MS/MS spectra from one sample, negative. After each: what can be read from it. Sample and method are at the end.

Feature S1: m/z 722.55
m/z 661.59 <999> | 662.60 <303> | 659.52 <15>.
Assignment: Best ion formula, uncertain: C42H77NO6P-. This ion alone may not settle the call. Observed at 98.5 min. Collision energy 35.

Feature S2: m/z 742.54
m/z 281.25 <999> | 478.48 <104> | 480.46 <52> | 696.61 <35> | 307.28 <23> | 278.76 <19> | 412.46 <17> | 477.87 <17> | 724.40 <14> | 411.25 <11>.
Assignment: Ion C41H77NO8P-, likely [M-H]- of C41H78NO8P; structure open. Class: Glycerophospholipids. Observed at 98.8 min. Collision energy 35.

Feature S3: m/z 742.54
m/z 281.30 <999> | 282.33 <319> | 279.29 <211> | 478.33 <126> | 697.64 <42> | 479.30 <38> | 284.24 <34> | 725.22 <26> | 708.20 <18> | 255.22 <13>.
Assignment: Best ion formula, uncertain: C41H77NO8P-. A better scan would help confirm this. Observed at 98.8 min. Collision energy 35.

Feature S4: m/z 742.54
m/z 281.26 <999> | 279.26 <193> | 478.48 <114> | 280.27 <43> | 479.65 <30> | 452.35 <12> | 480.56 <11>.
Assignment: Best ion formula, uncertain: C41H77NO8P-. A better scan would help confirm this. Observed at 98.3 min. Collision energy 35.

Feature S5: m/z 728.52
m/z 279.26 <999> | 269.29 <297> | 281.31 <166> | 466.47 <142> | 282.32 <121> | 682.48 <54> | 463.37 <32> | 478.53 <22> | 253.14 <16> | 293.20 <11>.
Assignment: Best ion formula, uncertain: C40H75NO8P-. A better scan would help confirm this. Observed at 99.8 min. Collision energy 35.

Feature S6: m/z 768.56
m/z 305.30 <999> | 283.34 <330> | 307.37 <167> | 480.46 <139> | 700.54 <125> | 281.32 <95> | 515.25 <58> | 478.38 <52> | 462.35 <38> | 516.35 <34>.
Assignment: Best ion formula, uncertain: C43H79NO8P-. A better scan would help confirm this. Observed at 98.5 min. Collision energy 35.

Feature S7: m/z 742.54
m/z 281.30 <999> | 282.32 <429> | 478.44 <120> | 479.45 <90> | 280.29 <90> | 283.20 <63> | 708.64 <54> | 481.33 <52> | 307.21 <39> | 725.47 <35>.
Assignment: Best ion formula, uncertain: C41H77NO8P-. A better scan would help confirm this. Observed at 98.4 min. Collision energy 35.

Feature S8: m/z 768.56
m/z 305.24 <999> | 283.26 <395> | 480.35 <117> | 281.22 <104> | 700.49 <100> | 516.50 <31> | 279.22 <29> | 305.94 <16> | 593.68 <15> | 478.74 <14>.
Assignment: Best ion formula, uncertain: C43H79NO8P-. Observed at 98.5 min. Collision energy 35.

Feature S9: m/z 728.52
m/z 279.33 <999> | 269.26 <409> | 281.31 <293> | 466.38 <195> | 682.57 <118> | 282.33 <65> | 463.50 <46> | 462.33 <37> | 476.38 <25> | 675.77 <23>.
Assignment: Best ion formula, uncertain: C40H75NO8P-. A better scan would help confirm this. Observed at 98.4 min. Collision energy 35.

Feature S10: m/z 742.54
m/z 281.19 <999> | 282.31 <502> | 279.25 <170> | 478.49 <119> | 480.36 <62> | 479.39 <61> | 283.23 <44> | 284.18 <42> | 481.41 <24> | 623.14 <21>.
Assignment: Best ion formula, uncertain: C41H77NO8P-. Class: Glycerophospholipids. A better scan would help confirm this. Observed at 98.9 min. Collision energy 35.

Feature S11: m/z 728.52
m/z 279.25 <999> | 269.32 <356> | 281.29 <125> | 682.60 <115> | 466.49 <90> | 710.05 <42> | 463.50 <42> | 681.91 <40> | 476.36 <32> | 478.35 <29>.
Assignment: Best ion formula, uncertain: C40H75NO8P-. A better scan would help confirm this. Observed at 99.7 min. Collision energy 35.

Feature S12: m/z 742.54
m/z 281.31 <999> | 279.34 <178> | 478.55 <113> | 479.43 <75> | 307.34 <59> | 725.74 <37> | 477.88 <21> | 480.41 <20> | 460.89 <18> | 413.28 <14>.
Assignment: Best ion formula, uncertain: C41H77NO8P-. A better scan would help confirm this. Observed at 98.3 min. Collision energy 35.

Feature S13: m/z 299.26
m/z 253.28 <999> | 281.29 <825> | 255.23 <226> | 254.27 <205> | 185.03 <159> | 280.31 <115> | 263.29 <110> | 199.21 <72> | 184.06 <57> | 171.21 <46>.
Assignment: Best ion formula, uncertain: C18H35O3-. A better scan would help confirm this. Observed at 99.9 min. Collision energy 35.

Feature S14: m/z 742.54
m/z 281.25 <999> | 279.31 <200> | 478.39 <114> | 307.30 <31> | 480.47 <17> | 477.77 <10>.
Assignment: Best ion formula, uncertain: C41H77NO8P-. Observed at 98.4 min. Collision energy 35.

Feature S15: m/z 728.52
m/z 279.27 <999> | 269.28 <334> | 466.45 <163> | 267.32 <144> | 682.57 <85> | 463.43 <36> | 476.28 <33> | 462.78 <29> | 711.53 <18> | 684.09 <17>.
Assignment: Best ion formula, uncertain: C40H75NO8P-. A better scan would help confirm this. Observed at 98.4 min. Collision energy 35.

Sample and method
Listed for the study as a whole: food metagenome, blank sample
Acquired on: LTQ-FT (Thermo Fisher Scientific)
This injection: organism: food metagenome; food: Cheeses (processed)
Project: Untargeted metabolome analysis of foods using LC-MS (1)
